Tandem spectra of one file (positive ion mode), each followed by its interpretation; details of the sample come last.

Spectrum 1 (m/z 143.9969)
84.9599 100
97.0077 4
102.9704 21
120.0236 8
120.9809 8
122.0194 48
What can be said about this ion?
Likely inorganic or metal-containing ion. A better scan would help confirm this. RT 1.7 min.

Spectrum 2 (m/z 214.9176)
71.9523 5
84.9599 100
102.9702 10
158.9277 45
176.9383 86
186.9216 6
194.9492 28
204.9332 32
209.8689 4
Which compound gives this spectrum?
Likely inorganic or metal-containing ion. RT 0.6 min.

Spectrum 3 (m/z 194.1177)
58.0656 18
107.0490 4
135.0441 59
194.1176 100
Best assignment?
Tentatively (4-carboxyphenyl)methyl-trimethylazanium, C[N+](C)(C)Cc1ccc(C(=O)O)cc1 (C11H16NO2, [M]+). RT 1.1 min.
Fragment ions: 58.0656 C3H8N+ (C8H8O2 lost) | 107.0490 C7H7O+ (C4H9NO lost) | 135.0441 C8H7O2+ (C3H9N lost) | 194.1176 C11H16NO2+ precursor
Possible structures for C11H16NO2 [M]+ (probability): (4-carboxyphenyl)methyl-trimethylazanium, C[N+](C)(C)Cc1ccc(C(=O)O)cc1, p=0.58 | (3-carboxyphenyl)methyl-trimethylazanium, C[N+](C)(C)Cc1cccc(C(=O)O)c1, p=0.06 | other, p=0.36

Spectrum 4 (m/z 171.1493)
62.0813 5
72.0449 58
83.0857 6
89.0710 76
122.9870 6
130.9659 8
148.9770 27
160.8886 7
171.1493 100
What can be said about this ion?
Likely formula C9H18N2O ([M+H]+, ion C9H19N2O+). RT 1.1 min.
Fragment ions: 72.0449 C3H6NO+ (C6H13N lost) | 83.0857 C6H11+ (C3H8N2O lost) | 89.0710 C3H9N2O+ (C6H10 lost) | 171.1493 C9H19N2O+ precursor
Possible structures for C9H18N2O [M+H]+ (probability): 3-Cyclohexyl-1,1-dimethylurea, CN(C)C(=O)NC1CCCCC1, p=0.14 | other, p=0.86

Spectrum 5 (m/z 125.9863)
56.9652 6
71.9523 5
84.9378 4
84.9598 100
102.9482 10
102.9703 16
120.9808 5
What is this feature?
Likely inorganic or metal-containing ion. RT 0.6 min.

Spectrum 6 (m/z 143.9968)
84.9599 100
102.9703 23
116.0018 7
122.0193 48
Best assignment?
Likely inorganic or metal-containing ion. A better scan would help confirm this. RT 0.6 min.

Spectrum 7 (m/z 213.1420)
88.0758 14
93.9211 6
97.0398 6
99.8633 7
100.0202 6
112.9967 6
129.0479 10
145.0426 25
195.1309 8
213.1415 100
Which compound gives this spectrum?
Mass differences fit H2O to 195.1309. RT 2.0 min.

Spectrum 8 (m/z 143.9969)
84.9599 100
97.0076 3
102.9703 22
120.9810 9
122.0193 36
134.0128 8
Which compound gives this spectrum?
Likely inorganic or metal-containing ion. RT 1.1 min.

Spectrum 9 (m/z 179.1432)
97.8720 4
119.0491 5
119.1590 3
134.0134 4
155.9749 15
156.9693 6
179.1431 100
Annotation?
Best ion formula, uncertain: C12H19O+. A better scan would help confirm this. RT 1.9 min.

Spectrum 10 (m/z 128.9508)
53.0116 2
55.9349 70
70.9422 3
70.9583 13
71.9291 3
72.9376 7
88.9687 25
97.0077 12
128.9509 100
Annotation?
Likely inorganic or metal-containing ion. RT 1.1 min.

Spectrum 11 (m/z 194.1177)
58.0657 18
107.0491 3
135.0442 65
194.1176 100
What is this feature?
Tentatively (4-carboxyphenyl)methyl-trimethylazanium, C[N+](C)(C)Cc1ccc(C(=O)O)cc1 (C11H16NO2, [M]+). RT 2.1 min.
Fragment ions: 58.0657 C3H8N+ (C8H8O2 lost) | 135.0442 C8H7O2+ (C3H9N lost) | 194.1176 C11H16NO2+ precursor
Possible structures for C11H16NO2 [M]+ (probability): (4-carboxyphenyl)methyl-trimethylazanium, C[N+](C)(C)Cc1ccc(C(=O)O)cc1, p=0.58 | (3-carboxyphenyl)methyl-trimethylazanium, C[N+](C)(C)Cc1cccc(C(=O)O)c1, p=0.06 | other, p=0.36

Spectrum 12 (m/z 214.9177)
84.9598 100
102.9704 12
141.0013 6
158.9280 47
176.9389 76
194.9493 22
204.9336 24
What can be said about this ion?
Likely inorganic or metal-containing ion. RT 1.2 min.

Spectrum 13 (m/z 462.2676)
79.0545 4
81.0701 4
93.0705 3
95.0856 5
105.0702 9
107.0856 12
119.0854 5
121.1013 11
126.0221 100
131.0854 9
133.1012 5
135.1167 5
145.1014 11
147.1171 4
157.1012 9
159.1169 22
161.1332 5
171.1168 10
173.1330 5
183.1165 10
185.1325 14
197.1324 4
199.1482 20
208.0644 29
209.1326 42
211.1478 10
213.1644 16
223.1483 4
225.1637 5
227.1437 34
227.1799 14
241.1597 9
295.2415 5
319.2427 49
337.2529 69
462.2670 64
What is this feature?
Best ion formula, uncertain: C26H40NO4S+. RT 2.0 min.
Fragment ions: 95.0856 C7H11+ | 105.0702 C8H9+ | 107.0856 C8H11+ | 119.0854 C9H11+ | 121.1013 C9H13+ | 126.0221 C2H8NO3S+ | 131.0854 C10H11+ | 133.1012 C10H13+ | 135.1167 C10H15+ | 145.1014 C11H13+ | 147.1171 C11H15+ | 157.1012 C12H13+ | 159.1169 C12H15+ | 161.1332 C12H17+ | 171.1168 C13H15+ | 173.1330 C13H17+ | 183.1165 C14H15+ | 185.1325 C14H17+ | 199.1482 C15H19+ | 208.0644 C7H14NO4S+ | 209.1326 C16H17+ | 211.1478 C16H19+ | 213.1644 C16H21+ | 225.1637 C17H21+ | 227.1437 C16H19O+ | 227.1799 C17H23+ | 241.1597 C17H21O+ | 295.2415 C22H31+ (C4H9NO4S lost) | 319.2427 C24H31+ (C2H9NO4S lost) | 337.2529 C24H33O+ (C2H7NO3S lost) | 462.2670 C26H40NO4S+ precursor

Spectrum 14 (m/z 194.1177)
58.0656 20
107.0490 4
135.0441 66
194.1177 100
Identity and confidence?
Tentatively (4-carboxyphenyl)methyl-trimethylazanium, C[N+](C)(C)Cc1ccc(C(=O)O)cc1 (C11H16NO2, [M]+). RT 1.6 min.
Fragment ions: 58.0656 C3H8N+ (C8H8O2 lost) | 107.0490 C7H7O+ (C4H9NO lost) | 135.0441 C8H7O2+ (C3H9N lost) | 194.1177 C11H16NO2+ precursor
Possible structures for C11H16NO2 [M]+ (probability): (4-carboxyphenyl)methyl-trimethylazanium, C[N+](C)(C)Cc1ccc(C(=O)O)cc1, p=0.58 | (3-carboxyphenyl)methyl-trimethylazanium, C[N+](C)(C)Cc1cccc(C(=O)O)c1, p=0.06 | other, p=0.36

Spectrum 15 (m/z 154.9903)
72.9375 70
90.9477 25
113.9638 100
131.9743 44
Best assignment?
Likely inorganic or metal-containing ion. RT 1.8 min.

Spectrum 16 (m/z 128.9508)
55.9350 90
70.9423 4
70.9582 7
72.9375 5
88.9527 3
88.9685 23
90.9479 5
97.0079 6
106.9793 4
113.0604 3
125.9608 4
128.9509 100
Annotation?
Likely inorganic or metal-containing ion. RT 1.6 min.

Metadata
Instrument: Q Exactive
Run type: blank
Method: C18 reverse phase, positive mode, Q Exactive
Dataset: ONR Primary - Stool
Tags: GNPS, stool, sleep, metabolomics
MassIVE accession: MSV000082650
